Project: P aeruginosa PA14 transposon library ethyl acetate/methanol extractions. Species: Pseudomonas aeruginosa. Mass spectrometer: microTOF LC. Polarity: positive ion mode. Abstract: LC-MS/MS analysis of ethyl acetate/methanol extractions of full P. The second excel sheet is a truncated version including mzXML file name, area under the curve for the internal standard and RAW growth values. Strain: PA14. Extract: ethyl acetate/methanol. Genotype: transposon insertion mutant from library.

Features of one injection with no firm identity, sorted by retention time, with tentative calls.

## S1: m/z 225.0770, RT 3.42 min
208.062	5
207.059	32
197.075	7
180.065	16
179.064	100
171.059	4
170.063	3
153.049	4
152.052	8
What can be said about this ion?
Ion formula probably C12H9N4O+. Some main peaks are unassigned, so the spectrum may be mixed.

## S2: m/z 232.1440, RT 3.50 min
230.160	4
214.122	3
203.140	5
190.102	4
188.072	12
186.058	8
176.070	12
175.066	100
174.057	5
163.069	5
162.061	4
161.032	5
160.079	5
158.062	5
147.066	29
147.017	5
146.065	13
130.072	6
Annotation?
Probably not a sample metabolite as such: calcium adduct ion, CaC9H24N2O2+.

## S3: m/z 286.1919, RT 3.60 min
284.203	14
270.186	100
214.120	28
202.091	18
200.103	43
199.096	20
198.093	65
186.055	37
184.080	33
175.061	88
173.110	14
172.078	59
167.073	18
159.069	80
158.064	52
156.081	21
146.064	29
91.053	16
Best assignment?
Ion formula probably C17H24N3O+. Some main peaks are unassigned, so the spectrum may be mixed.
